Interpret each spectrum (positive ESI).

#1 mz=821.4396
m/z 155.083[18] [C7H11N2O2+]  169.134[37] [C9H17N2O+]  215.140[100] [C10H19N2O3+]  229.154[36]  244.127[13] [C5H18N5O6+]  272.162[27] [C12H22N3O4+]  338.137[26]  385.248[23]  409.211[45]  410.213[14]  437.205[77]  550.289[22]  581.366[18]  607.306[27] [C23H43N8O11+]
Which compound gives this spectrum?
C38H61N8O12+; most likely C38H60N8O12 as [M+H]+. No structure assigned. Observed at 193 s.
Ranked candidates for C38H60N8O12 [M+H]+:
- CC(C)CC(NC(=O)C(NC(=O)C1CCCN1C(=O)C(CCC(=O)O)NC(=O)C1CCC(=O)N1)C(C)C)C(=O)NCC(=O)N1CCCC1C(=O)NC(C(=O)O)C(C)C (in silico): 0.20
- not listed: 0.80

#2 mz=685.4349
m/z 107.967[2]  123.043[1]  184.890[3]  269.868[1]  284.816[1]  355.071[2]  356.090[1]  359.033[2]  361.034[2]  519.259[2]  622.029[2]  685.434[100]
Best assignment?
Likely siloxane background ion. A better scan would help confirm this. Observed at 414 s.

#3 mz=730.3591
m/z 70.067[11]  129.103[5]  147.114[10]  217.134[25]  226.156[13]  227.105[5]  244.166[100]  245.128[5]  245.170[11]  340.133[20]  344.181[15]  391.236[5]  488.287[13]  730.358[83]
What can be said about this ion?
Fragments with one fitting formula: 147.114 C6H15N2O2+, 129.103 C6H13N2O+. No confident formula. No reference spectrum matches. Observed at 179 s.

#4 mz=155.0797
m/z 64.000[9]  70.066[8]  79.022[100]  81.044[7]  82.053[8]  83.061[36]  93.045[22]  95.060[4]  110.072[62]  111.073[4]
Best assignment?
Fragments with one fitting formula: 110.072 C5H8N3+, 83.061 C4H7N2+, 70.066 C4H8N+. No confident formula. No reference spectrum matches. Observed at 15 s.

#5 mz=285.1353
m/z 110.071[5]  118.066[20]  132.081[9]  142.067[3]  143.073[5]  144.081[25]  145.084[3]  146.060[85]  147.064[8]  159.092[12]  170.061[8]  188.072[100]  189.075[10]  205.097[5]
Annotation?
Fragments with one fitting formula: 159.092 C10H11N2+, 144.081 C10H10N+, 132.081 C9H10N+, 118.066 C8H8N+, 110.071 C5H8N3+. Tentative formulas, best first: C15H17N4O2+ (69% of fragment height). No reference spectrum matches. Observed at 56 s.

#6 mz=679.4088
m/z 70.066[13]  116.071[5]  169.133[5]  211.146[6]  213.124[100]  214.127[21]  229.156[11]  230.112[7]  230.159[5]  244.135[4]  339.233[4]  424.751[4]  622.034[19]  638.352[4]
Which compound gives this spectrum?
Fragments with one fitting formula: 116.071 C5H10NO2+, 70.066 C4H8N+. No confident formula. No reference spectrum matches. Observed at 201 s.

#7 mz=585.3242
m/z 70.067[19]  171.077[19] [C7H11N2O3+]  183.150[27] [C10H19N2O+]  198.125[27] [C9H16N3O2+]  211.145[19] [C11H19N2O2+]  226.120[100] [C10H16N3O3+]  325.188[16]  339.204[26]  355.162[26] [C15H23N4O6+]  357.177[16]  468.246[15] [C21H34N5O7+]  472.241[48] [C20H34N5O8+]  486.257[33] [C21H36N5O8+]  585.326[53] [precursor]
Which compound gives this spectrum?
Tentatively CC(C)CC(NC(=O)C(CCC(N)=O)NC(=O)C1CCCN1C(=O)C(N)C(C)C)C(=O)NC(CCC(=O)O)C(=O)O or a related isomer (C26H44N6O9, [M+H]+). Observed at 155 s.
Ranked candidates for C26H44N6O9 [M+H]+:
- CC(C)CC(NC(=O)C(CCC(N)=O)NC(=O)C1CCCN1C(=O)C(N)C(C)C)C(=O)NC(CCC(=O)O)C(=O)O: 0.21
- CCC(C)C(NC(=O)C(CCC(N)=O)NC(=O)C1CCCN1C(=O)C(N)C(C)C)C(=O)NC(CCC(=O)O)C(=O)O (in silico): 0.04
- not listed: 0.75

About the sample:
Sample origin: Bifidobacterium longum subsp. infantis
Acquired on: impact HD
Medium: diluted BHI
Time: 48 h
Setting: anaerobic
Material: bacterial culture
Treatment: no compound mix (control)
Extract: methanol-water (1:1)
Strain: ATCC 15697
Study: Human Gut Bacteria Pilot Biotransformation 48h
